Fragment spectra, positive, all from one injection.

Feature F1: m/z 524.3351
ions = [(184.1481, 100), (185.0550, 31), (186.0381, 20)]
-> Ion formula probably C25H51NO8P+. A better scan would help confirm this. Much of the strong signal is not assigned to this ion. RT 951 s.

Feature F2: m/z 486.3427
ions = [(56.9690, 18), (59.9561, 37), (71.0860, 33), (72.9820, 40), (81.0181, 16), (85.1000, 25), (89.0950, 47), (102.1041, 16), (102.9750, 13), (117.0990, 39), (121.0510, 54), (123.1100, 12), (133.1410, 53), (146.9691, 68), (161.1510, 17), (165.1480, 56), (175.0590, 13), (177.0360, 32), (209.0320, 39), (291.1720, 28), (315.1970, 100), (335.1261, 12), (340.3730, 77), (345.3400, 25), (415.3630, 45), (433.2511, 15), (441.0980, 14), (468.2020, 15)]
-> Ion formula probably C26H48NO7+. A better scan would help confirm this. RT 949 s.

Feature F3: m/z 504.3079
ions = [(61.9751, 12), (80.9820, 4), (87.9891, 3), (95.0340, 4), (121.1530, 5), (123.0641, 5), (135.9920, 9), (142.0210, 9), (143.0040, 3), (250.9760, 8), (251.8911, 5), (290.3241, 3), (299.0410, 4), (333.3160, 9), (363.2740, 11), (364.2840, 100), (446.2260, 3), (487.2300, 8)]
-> C25H47NO7P+; most likely C25H46NO7P as [M+H]+. No structure assigned. Likely class: Glycerophospholipids. A better scan would help confirm this. RT 947 s.
Assigned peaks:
- m/z 123.0641 C4H11O4+
- m/z 364.2840 C22H38NO3+

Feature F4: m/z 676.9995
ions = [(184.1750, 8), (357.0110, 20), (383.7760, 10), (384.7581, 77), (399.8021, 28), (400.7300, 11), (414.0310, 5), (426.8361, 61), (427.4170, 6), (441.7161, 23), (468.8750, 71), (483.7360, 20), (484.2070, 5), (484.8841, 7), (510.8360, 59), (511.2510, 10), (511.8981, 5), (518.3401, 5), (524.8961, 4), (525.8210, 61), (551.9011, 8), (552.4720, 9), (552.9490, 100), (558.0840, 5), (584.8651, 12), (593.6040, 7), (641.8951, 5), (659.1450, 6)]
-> Reads as inorganic or metal-containing ion. RT 944 s.

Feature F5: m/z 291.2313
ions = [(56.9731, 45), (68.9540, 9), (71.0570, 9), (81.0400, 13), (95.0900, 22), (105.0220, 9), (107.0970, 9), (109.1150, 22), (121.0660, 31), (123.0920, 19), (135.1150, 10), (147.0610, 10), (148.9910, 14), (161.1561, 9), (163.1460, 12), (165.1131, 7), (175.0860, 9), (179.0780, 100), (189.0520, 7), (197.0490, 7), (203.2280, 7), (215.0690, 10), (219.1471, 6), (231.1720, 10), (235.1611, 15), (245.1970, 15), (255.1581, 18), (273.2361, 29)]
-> No confident match or formula. RT 951 s.

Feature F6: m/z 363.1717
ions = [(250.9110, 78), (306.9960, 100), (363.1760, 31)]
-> Composition C20H28O4P+; not identified further. A better scan would help confirm this. Much of the strong signal is not assigned to this ion. RT 952 s.

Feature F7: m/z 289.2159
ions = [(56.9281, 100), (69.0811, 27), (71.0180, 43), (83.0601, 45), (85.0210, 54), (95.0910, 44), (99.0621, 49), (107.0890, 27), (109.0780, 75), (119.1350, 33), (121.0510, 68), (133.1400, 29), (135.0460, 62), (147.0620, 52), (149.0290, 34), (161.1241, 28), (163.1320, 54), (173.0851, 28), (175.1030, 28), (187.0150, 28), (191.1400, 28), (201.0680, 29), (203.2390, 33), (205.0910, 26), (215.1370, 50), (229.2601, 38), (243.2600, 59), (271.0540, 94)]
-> Not annotated. RT 947 s.

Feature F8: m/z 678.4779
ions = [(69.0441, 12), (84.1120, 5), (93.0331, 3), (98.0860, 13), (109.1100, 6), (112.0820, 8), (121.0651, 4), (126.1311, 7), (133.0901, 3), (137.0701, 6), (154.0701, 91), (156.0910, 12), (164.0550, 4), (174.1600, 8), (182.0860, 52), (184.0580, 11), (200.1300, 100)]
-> Unknown. RT 952 s.

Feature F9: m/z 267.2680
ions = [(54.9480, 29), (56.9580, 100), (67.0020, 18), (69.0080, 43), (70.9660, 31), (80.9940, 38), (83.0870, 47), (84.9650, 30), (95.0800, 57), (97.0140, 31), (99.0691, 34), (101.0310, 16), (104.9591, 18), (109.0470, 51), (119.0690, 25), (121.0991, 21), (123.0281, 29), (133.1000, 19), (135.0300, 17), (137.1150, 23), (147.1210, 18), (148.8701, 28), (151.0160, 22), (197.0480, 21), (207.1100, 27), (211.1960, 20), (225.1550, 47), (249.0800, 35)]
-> Not annotated. RT 945 s.

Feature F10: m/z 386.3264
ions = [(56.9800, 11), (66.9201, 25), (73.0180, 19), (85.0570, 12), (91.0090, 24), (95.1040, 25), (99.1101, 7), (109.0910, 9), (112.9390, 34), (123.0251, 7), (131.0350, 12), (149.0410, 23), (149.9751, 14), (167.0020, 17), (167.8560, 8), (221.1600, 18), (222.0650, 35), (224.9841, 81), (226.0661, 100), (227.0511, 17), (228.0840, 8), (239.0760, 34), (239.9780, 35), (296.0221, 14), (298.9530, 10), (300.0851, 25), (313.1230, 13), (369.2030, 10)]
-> Ion formula probably C22H44NO4+. Much of the strong signal is not assigned to this ion. RT 951 s.

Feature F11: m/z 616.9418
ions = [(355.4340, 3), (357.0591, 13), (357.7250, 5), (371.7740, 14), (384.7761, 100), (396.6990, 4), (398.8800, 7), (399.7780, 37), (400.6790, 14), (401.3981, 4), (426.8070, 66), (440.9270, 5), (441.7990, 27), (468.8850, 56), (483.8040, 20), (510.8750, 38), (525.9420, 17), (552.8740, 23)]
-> Reads as inorganic or metal-containing ion. RT 944 s.

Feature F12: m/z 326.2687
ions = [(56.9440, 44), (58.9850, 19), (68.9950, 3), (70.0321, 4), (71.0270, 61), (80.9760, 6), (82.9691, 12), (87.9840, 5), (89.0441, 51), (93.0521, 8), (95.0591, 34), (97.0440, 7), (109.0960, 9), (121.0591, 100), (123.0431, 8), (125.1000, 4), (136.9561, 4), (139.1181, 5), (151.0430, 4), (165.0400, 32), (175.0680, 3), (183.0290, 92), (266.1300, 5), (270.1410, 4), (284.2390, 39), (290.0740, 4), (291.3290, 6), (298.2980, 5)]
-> Composition C19H36NO3+; not identified further. A better scan would help confirm this. Much of the strong signal is not assigned to this ion. RT 952 s.

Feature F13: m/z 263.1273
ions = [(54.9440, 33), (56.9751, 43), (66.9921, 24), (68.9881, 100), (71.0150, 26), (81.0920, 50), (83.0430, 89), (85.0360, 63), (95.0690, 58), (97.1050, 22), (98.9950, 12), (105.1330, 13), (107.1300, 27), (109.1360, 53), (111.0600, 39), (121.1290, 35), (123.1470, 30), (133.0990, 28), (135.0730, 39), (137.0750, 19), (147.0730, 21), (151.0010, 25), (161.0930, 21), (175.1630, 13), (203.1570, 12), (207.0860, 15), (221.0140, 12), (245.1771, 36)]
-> Unassigned. RT 951 s.

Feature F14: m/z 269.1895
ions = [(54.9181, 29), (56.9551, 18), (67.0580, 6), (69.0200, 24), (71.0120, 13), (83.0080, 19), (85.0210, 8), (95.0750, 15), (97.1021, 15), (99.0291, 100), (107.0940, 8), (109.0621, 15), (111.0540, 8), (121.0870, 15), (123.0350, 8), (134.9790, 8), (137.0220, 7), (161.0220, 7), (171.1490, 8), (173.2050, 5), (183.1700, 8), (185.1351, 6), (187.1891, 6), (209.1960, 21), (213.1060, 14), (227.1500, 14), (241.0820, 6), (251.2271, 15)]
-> No annotation. RT 952 s.

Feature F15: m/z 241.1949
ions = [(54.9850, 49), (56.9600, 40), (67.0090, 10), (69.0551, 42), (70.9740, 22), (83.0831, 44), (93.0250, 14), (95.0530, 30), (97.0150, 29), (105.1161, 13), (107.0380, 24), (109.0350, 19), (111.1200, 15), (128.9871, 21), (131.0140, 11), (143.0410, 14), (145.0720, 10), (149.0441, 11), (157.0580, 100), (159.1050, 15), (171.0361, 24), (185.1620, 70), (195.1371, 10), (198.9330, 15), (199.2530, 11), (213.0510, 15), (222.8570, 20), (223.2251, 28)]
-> No confident match or formula. RT 949 s.

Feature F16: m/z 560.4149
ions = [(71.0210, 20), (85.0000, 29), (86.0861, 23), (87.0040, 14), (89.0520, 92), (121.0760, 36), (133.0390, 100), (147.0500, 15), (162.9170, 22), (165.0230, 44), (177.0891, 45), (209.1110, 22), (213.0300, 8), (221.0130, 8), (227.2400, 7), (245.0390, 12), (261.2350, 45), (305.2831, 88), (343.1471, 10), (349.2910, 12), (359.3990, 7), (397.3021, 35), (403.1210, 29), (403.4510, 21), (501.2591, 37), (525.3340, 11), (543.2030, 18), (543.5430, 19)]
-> Ion formula probably C30H58NO8+. A better scan would help confirm this. Much of the strong signal is not assigned to this ion. RT 951 s.

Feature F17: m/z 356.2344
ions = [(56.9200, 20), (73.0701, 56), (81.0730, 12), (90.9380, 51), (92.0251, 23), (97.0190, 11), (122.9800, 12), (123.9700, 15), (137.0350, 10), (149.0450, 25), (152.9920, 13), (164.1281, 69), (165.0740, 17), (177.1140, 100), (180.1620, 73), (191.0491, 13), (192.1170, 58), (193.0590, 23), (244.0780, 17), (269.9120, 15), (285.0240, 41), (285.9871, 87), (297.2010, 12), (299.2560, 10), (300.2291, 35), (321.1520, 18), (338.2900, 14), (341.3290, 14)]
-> Unassigned. RT 951 s.

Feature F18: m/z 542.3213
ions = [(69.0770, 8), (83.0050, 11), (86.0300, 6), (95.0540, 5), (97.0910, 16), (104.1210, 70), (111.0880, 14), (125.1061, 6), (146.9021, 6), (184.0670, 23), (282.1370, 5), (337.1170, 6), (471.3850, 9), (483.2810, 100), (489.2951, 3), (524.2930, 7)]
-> Composition C26H50NNaO7P+; not identified further. A better scan would help confirm this. RT 952 s.

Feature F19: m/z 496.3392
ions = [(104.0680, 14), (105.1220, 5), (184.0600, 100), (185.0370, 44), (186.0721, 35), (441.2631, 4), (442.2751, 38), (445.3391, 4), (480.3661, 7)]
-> Ion formula probably C24H51NO7P+. RT 951 s.

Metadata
Source: Homo sapiens
Acquired on: Orbitrap Eclipse
Sample: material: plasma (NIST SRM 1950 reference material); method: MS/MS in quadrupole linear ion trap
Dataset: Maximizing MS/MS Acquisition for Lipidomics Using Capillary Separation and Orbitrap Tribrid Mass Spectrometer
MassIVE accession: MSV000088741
